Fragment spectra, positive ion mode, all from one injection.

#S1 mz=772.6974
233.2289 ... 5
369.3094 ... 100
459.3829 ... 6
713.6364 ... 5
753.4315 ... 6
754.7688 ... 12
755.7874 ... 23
Best ion formula, uncertain: C53H90NO2+. Much of the strong signal is not assigned to this ion. RT 29.7 min.

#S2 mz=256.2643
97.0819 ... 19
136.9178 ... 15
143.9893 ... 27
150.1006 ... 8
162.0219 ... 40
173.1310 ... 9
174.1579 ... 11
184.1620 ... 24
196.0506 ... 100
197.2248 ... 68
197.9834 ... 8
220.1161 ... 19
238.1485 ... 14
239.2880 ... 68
Best ion formula, uncertain: C16H34NO+. This scan alone may not settle the call. Much of the strong signal is not assigned to this ion. RT 29.8 min.

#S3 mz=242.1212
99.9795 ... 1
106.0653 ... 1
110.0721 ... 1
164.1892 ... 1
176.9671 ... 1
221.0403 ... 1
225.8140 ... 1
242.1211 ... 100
Best ion formula, uncertain: C12H20NO2S+. RT 29.8 min.

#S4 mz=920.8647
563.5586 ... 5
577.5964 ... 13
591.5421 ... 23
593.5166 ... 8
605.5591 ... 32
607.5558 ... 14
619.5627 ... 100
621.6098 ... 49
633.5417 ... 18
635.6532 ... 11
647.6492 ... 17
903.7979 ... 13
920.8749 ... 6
Ion formula C58H114NO6+; adduct and structure open. RT 29.9 min.

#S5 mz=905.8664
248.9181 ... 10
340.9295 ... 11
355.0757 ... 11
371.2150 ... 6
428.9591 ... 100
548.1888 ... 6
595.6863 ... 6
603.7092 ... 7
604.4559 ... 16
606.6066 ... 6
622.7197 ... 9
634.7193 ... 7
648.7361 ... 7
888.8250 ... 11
Best ion formula, uncertain: C57H113N2O5+. Another ion of the same compound would help confirm this. Much of the strong signal is not assigned to this ion. RT 30.0 min.

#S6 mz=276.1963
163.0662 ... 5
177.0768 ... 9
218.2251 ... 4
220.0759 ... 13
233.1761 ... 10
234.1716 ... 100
Best ion formula, uncertain: C17H26NO2+. This scan alone may not settle the call. Much of the strong signal is not assigned to this ion. RT 30.1 min.

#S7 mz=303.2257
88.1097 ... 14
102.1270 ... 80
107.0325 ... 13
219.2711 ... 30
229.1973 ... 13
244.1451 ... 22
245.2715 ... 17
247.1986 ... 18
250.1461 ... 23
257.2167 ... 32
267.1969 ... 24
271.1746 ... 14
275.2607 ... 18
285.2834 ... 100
Best ion formula, uncertain: C13H32N2NaO4+. Another ion of the same compound would help confirm this. Much of the strong signal is not assigned to this ion. RT 30.2 min.

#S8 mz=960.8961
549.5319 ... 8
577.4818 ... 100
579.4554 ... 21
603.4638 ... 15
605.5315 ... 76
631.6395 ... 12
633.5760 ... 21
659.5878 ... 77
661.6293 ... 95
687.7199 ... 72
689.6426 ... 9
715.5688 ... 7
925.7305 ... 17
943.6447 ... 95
Best ion formula, uncertain: C61H118NO6+. RT 30.2 min.

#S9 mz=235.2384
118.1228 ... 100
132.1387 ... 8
Best ion formula, uncertain: C12H31N2O2+. RT 30.2 min.
Peak assignments: 118.1228 = C6H16NO+; 132.1387 = C7H18NO+

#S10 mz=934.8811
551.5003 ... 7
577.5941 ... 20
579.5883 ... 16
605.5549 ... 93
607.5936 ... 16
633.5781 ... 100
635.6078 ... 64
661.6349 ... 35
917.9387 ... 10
Ion formula C59H116NO6+; adduct and structure open. RT 30.3 min.

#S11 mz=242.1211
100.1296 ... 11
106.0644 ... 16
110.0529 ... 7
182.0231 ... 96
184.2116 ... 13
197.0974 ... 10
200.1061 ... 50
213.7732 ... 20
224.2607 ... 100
Best ion formula, uncertain: C12H20NO2S+. This scan alone may not settle the call. Much of the strong signal is not assigned to this ion. RT 30.3 min.

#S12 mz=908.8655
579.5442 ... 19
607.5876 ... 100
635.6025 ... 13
Ion formula C57H114NO6+; adduct and structure open. RT 30.3 min.

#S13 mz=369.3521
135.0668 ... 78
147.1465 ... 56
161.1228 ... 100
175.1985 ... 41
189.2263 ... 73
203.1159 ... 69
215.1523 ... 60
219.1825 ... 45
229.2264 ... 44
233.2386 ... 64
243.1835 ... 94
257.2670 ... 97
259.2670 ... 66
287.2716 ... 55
Ion formula C27H45+; adduct and structure open. This scan alone may not settle the call. Much of the strong signal is not assigned to this ion. RT 30.3 min.

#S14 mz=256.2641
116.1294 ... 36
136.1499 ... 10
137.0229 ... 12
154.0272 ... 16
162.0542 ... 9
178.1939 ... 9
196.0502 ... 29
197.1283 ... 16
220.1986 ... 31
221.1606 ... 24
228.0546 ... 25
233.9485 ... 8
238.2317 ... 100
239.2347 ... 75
Best ion formula, uncertain: C16H34NO+. This scan alone may not settle the call. Much of the strong signal is not assigned to this ion. RT 30.4 min.

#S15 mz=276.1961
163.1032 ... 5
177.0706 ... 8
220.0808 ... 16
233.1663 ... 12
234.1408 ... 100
Ion formula C17H26NO2+; adduct and structure open. This scan alone may not settle the call. Much of the strong signal is not assigned to this ion. RT 30.5 min.

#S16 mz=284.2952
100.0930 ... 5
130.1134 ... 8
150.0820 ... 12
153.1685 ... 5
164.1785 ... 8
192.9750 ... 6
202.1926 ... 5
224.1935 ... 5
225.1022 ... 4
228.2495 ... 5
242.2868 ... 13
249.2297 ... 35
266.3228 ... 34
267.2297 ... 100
Best ion formula, uncertain: C18H38NO+. Much of the strong signal is not assigned to this ion. RT 30.5 min.

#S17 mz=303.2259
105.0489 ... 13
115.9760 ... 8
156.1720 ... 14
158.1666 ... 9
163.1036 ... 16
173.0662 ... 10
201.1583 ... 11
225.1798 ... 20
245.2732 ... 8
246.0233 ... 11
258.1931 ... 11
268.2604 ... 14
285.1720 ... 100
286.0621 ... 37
Best ion formula, uncertain: C13H32N2NaO4+. Another ion of the same compound would help confirm this. Much of the strong signal is not assigned to this ion. RT 30.7 min.

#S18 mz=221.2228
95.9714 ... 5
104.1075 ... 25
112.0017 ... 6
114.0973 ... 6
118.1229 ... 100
By mass alone: 118.1229 C6H16NO+, 104.1075 C5H14NO+. RT 30.7 min.

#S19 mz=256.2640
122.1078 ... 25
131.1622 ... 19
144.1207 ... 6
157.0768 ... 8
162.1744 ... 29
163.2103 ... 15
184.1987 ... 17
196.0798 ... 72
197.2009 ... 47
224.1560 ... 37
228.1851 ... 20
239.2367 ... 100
Ion formula C16H34NO+; adduct and structure open. Much of the strong signal is not assigned to this ion. RT 30.8 min.

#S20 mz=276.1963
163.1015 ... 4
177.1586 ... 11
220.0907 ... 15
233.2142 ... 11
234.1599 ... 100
Best ion formula, uncertain: C17H26NO2+. RT 30.8 min.

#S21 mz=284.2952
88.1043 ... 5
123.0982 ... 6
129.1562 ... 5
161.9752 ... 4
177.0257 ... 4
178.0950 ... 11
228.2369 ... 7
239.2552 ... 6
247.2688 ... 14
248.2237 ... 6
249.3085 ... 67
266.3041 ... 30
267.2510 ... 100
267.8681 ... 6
Best ion formula, uncertain: C18H38NO+. Much of the strong signal is not assigned to this ion. RT 30.9 min.

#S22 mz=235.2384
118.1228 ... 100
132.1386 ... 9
Best ion formula, uncertain: C12H31N2O2+. RT 30.9 min.
Peak assignments: 118.1228 = C6H16NO+; 132.1386 = C7H18NO+

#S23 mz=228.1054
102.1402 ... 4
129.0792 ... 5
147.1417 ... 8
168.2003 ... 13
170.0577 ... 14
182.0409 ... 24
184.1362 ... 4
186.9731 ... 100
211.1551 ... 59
Best ion formula, uncertain: C11H18NO2S+. This scan alone may not settle the call. Much of the strong signal is not assigned to this ion. RT 30.9 min.

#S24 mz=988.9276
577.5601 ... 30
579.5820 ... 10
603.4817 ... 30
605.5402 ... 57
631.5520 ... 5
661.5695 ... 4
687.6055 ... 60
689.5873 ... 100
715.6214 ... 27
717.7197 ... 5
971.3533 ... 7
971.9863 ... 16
Best ion formula, uncertain: C63H122NO6+. Much of the strong signal is not assigned to this ion. RT 31.0 min.

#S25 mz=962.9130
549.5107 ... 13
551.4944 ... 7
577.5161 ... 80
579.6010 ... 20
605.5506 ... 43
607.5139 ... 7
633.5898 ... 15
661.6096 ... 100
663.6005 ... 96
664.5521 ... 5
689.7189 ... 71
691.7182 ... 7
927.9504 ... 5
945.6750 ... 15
Best ion formula, uncertain: C61H120NO6+. RT 31.1 min.

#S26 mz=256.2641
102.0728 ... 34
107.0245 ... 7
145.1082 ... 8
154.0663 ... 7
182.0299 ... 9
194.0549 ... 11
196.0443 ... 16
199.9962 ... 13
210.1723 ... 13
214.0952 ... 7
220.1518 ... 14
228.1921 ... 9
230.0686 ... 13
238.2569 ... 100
Best ion formula, uncertain: C16H34NO+. This scan alone may not settle the call. Much of the strong signal is not assigned to this ion. RT 31.1 min.

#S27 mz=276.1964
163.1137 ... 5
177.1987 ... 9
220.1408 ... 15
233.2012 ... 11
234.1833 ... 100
Ion formula C17H26NO2+; adduct and structure open. This scan alone may not settle the call. RT 31.2 min.

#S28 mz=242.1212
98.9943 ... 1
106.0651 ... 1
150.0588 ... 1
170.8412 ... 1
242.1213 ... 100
Best ion formula, uncertain: C12H20NO2S+. This scan alone may not settle the call. RT 31.4 min.
Peak assignments: 106.0651 = C7H8N+; 150.0588 = C5H12NO2S+ (loss of C7H8); 242.1213 = precursor

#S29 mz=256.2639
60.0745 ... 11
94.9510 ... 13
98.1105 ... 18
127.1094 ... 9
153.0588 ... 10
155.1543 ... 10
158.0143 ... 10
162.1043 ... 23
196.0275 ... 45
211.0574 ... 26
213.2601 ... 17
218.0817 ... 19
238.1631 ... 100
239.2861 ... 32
Best ion formula, uncertain: C16H34NO+. This scan alone may not settle the call. Much of the strong signal is not assigned to this ion. RT 31.4 min.

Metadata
Organism: Homo sapiens
Acquired on: LTQ Orbitrap Velos
Preparation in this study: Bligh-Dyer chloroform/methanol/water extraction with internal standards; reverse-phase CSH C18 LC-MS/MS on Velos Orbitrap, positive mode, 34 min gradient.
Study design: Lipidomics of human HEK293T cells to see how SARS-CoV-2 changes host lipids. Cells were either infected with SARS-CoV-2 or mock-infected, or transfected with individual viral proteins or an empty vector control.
Treatment: SARS-CoV-2 infection (USA-WA1/2020)
Material: cells
Strain: HEK293T-ACE2
Dataset: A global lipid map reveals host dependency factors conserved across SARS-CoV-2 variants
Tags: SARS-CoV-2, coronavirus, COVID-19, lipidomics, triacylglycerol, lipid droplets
